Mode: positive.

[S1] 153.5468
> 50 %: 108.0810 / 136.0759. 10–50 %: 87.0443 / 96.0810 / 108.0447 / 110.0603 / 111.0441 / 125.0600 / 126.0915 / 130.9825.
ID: No formula scored well. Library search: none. Eluted at 1.9 min.

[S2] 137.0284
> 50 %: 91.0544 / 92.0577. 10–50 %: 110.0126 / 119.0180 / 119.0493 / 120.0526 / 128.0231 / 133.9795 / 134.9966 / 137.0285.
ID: Precursor loses H2O to 119.0180. Low-mass fragments fit 91.0544 C7H7+. Possible markers: 91.0544 (benzyl or tropylium). No formula scored well. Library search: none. Eluted at 1.1 min.

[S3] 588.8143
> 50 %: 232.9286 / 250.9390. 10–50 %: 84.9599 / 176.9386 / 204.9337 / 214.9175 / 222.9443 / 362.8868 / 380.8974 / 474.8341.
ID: Reads as inorganic or metal-containing ion. Confidence 0.80. Eluted at 0.9 min.

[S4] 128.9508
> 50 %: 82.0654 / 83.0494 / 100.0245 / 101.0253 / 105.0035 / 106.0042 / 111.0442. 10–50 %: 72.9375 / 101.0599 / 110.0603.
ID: Reads as inorganic or metal-containing ion. This scan alone may not settle the call. Confidence 0.78. Eluted at 1.3 min.

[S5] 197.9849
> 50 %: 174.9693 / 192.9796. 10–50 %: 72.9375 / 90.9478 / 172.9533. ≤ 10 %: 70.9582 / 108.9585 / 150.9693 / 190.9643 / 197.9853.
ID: Reads as inorganic or metal-containing ion. Confidence 0.80. Eluted at 0.6 min.

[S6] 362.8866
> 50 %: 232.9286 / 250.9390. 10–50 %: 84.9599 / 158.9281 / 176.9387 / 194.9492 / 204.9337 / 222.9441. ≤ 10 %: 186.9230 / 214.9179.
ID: Reads as inorganic or metal-containing ion. Confidence 0.80. Eluted at 0.8 min.

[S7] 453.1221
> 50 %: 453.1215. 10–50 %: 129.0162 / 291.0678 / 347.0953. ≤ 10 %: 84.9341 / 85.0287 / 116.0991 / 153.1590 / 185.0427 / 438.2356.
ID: Ion C15H26NaO14+, likely [M+Na]+ of C15H26O14; structure open. Confidence 0.97. Eluted at 1.7 min.
Ranked candidates for C15H26O14 [M+Na]+: 0.07 A-Mannopyranosyl-(1->2)-a-glucopyran, O=C(O)C(CO)OC1OC(CO)C(O)C(O)C1OC1OC(CO)C(O)C(O)C1O; 0.05 2-O-[alpha-glucosyl-(1->6)-glucosyl]-glyceric acid, O=C(O)C(CO)OC1OC(COC2OC(CO)C(O)C(O)C2O)C(O)C(O)C1O; 0.88 other
Fragment ions: 85.0287: C4H5O2+; 129.0162: C3H6NaO4+; 185.0427: C6H10NaO5+; 347.0953: C12H20NaO10+; 453.1215: precursor

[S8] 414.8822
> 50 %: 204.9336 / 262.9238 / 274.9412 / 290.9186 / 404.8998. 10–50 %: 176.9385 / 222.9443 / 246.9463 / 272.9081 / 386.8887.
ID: Reads as inorganic or metal-containing ion. Confidence 0.80. Eluted at 0.9 min.

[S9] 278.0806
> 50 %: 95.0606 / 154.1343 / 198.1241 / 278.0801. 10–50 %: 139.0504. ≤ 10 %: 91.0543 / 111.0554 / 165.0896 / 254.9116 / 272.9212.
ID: Ion C9H16N3O5S+, likely [M]+ of C9H16N3O5S; structure open. Class: Carboxylic acids and derivatives. Confidence 0.90. Eluted at 2.5 min.
Ranked candidates: 0.15 C[N+](C)(C)C(Cc1cnc(S(=O)(=O)O)[nH]1)C(=O)[O-] as [M]+; 0.09 C[N+](C)(C)C(Cc1cn(S(=O)(=O)O)cn1)C(=O)O as [M]+ (in silico); 0.76 other
Fragment ions: 95.0606: C5H7N2+; 111.0554: C5H7N2O+; 139.0504: C6H7N2O2+; 154.1343: C8H16N3+; 198.1241: C9H16N3O2+ (loss of SO3); 278.0801: precursor

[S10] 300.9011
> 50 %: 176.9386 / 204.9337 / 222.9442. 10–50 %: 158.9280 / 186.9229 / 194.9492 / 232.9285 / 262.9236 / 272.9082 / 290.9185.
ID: Reads as inorganic or metal-containing ion. Confidence 0.80. Eluted at 0.9 min.

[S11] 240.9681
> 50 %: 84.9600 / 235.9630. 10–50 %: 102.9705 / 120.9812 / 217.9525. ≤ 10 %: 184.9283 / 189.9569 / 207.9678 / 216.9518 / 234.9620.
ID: Reads as inorganic or metal-containing ion. Confidence 0.80. Eluted at 0.9 min.

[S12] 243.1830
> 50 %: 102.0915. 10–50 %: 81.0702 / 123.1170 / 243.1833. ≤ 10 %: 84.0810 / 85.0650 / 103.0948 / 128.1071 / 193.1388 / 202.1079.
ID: Low-mass fragments fit 123.1170 C9H15+, 102.0915 C5H12NO+, 84.0810 C5H10N+, 81.0702 C6H9+. No formula scored well. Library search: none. Eluted at 1.2 min.

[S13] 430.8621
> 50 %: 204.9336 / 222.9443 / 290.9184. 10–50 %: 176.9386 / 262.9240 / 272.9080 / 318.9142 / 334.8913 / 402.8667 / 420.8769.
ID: Reads as inorganic or metal-containing ion. Confidence 0.80. Eluted at 0.9 min.

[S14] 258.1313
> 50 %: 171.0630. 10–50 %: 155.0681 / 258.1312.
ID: Tentative composition C10H21NNaO5+. This scan alone may not settle the call. Confidence 0.87. Eluted at 1.2 min.
Fragment ions: 155.0681: C6H12NaO3+; 171.0630: C6H12NaO4+ (loss of C4H9NO); 258.1312: precursor

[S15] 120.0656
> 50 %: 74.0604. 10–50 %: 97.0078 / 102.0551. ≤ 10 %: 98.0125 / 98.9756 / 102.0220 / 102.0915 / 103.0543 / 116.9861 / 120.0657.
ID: Ion C4H10NO3+, likely [M+H]+ of C4H9NO3; structure open. This scan alone may not settle the call. Confidence 0.84. Eluted at 1.1 min.
Ranked candidates for C4H9NO3 [M+H]+: 0.24 alpha-Methylserine, CC(N)(CO)C(=O)O; 0.06 threonine, CC(O)C(N)C(=O)O; 0.70 other
Fragment ions: 74.0604: C3H8NO+ (loss of CH2O2); 102.0551: C4H8NO2+ (loss of H2O); 120.0657: precursor

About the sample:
Source: Solanum lycopersicum
Mass spectrometer: Q Exactive
Run details: extract: moist swab (50% ethanol); method: Scherzo column, positive ESI, Q Exactive; material: Surface
Dataset: Tomato Endophyte Positive Mode
Tags: Tomato, Endophyte
MassIVE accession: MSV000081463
